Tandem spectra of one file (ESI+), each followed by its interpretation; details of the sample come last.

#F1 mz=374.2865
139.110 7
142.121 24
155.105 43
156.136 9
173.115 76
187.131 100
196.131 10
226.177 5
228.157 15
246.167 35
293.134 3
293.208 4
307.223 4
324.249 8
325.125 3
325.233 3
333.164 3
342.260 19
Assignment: Likely formula C20H39NO5 ([M+H]+, ion C20H40NO5+). RT 7.3 min.
Annotated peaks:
m/z 139.110 C9H15O+
m/z 142.121 C8H16NO+
m/z 155.105 C9H15O2+
m/z 156.136 C9H18NO+
m/z 173.115 C9H17O3+
m/z 187.131 C10H19O3+ loss of C10H21NO2
m/z 196.131 C11H18NO2+ loss of C9H22O3
m/z 226.177 C13H24NO2+ loss of C7H16O3
m/z 228.157 C12H22NO3+ loss of C8H18O2
m/z 246.167 C12H24NO4+ loss of C8H16O
m/z 293.208 C18H29O3+ loss of C2H11NO2
m/z 307.223 C19H31O3+ loss of CH9NO2
m/z 324.249 C19H34NO3+ loss of CH6O2
m/z 342.260 C19H36NO4+ loss of CH4O

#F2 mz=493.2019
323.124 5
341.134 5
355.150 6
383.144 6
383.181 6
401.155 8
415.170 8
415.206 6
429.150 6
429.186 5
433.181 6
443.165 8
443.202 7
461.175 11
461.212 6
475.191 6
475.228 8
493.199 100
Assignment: Best ion formula, uncertain: C25H33O10+. RT 7.4 min.
Annotated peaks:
m/z 341.134 C20H21O5+ loss of C5H12O5
m/z 355.150 C21H23O5+ loss of C4H10O5
m/z 383.144 C22H23O6+ loss of C3H10O4
m/z 383.181 C23H27O5+ loss of C2H6O5
m/z 401.155 C22H25O7+ loss of C3H8O3
m/z 415.170 C23H27O7+ loss of C2H6O3
m/z 415.206 C24H31O6+ loss of CH2O4
m/z 429.150 C23H25O8+ loss of C2H8O2
m/z 429.186 C24H29O7+ loss of CH2O2 + H2O
m/z 433.181 C23H29O8+ loss of C2H4O2
m/z 443.165 C24H27O8+ loss of CH6O2
m/z 461.175 C24H29O9+ loss of CH4O
m/z 475.191 C25H31O9+ loss of H2O
m/z 493.199 C25H33O10+ precursor

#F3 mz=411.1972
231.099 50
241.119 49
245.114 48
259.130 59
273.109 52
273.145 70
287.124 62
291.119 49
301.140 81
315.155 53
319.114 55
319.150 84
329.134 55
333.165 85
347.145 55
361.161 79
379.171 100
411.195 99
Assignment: Likely formula C21H30O8 ([M+H]+, ion C21H31O8+). RT 7.5 min.
Annotated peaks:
m/z 231.099 C14H15O3+ loss of C7H16O5
m/z 245.114 C15H17O3+ loss of C6H14O5
m/z 259.130 C16H19O3+ loss of C5H12O5
m/z 273.145 C17H21O3+ loss of C4H10O5
m/z 291.119 C16H19O5+ loss of C5H12O3
m/z 301.140 C18H21O4+ loss of C3H10O4
m/z 315.155 C19H23O4+ loss of C2H8O4
m/z 319.150 C18H23O5+ loss of C3H8O3
m/z 329.134 C19H21O5+ loss of C2H10O3
m/z 333.165 C19H25O5+ loss of C2H6O3
m/z 347.145 C19H23O6+ loss of C2H8O2
m/z 361.161 C20H25O6+ loss of CH6O2
m/z 379.171 C20H27O7+ loss of CH4O
m/z 411.195 C21H31O8+ precursor

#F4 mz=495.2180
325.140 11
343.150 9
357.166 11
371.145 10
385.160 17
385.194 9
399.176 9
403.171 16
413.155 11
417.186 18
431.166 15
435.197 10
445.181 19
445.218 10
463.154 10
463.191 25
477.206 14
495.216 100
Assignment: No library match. Ranked ion formulas (unconfirmed): C26H31N4O6+ (90% of fragment height). Precursor loses H2O to 477.206, CH4O to 463.191, C2H4O2 to 435.197. RT 7.6 min.

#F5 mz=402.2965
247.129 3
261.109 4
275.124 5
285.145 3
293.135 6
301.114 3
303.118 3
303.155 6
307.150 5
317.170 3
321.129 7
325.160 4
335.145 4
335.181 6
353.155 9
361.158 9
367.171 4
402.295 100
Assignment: Best ion formula, uncertain: C25H40NO3+. RT 7.6 min.

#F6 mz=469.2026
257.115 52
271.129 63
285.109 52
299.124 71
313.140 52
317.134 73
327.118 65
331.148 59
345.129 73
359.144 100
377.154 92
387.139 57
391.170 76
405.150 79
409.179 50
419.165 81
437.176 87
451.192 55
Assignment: Likely formula C23H32O10 ([M+H]+, ion C23H33O10+). RT 7.6 min.
Annotated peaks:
m/z 257.115 C16H17O3+
m/z 271.129 C17H19O3+ loss of C6H14O7
m/z 317.134 C18H21O5+ loss of C5H12O5
m/z 359.144 C20H23O6+ loss of C3H10O4
m/z 377.154 C20H25O7+ loss of C3H8O3
m/z 387.139 C21H23O7+ loss of C2H10O3
m/z 391.170 C21H27O7+ loss of C2H6O3
m/z 405.150 C21H25O8+ loss of C2H8O2
m/z 419.165 C22H27O8+ loss of CH6O2
m/z 437.176 C22H29O9+ loss of CH4O
m/z 451.192 C23H31O9+ loss of H2O

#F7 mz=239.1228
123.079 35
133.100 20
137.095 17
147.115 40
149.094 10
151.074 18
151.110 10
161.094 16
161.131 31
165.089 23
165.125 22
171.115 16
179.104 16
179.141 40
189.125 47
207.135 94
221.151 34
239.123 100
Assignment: Best ion formula, uncertain: C11H20NaO4+. The call may need more than this one scan. RT 7.7 min.

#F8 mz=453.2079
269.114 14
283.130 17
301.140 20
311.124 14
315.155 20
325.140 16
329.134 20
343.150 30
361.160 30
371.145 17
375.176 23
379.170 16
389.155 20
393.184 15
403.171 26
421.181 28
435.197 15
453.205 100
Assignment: Best ion formula, uncertain: C23H33O9+. RT 7.8 min.
Annotated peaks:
m/z 301.140 C18H21O4+ loss of C5H12O5
m/z 315.155 C19H23O4+ loss of C4H10O5
m/z 325.140 C20H21O4+ loss of C3H12O5
m/z 343.150 C20H23O5+ loss of C3H10O4
m/z 361.160 C20H25O6+ loss of C3H8O3
m/z 371.145 C21H23O6+ loss of C2H10O3
m/z 375.176 C21H27O6+ loss of C2H6O3
m/z 379.170 C20H27O7+ loss of C3H6O2
m/z 389.155 C21H25O7+ loss of C2H8O2
m/z 403.171 C22H27O7+ loss of CH6O2
m/z 421.181 C22H29O8+ loss of CH4O
m/z 435.197 C23H31O8+ loss of H2O
m/z 453.205 C23H33O9+ precursor

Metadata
Listed for the study as a whole: Synechococcus, environmental samples
Mass spectrometer: Orbitrap Fusion
Study design: Interlaboratory comparison of LC-MS analysis of marine dissolved organic matter and algal extracts. Samples include an algal extract, a marine DOM sample and dilutions of the algal extract in the marine DOM matrix, measured in positive mode.
Preparation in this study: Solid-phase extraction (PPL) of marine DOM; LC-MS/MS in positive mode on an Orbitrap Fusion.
Method: positive mode MS2, Orbitrap Fusion
Material: algal extract diluted in marine DOM
Dataset: DOM Interlab-LCMS 2021 - lab20
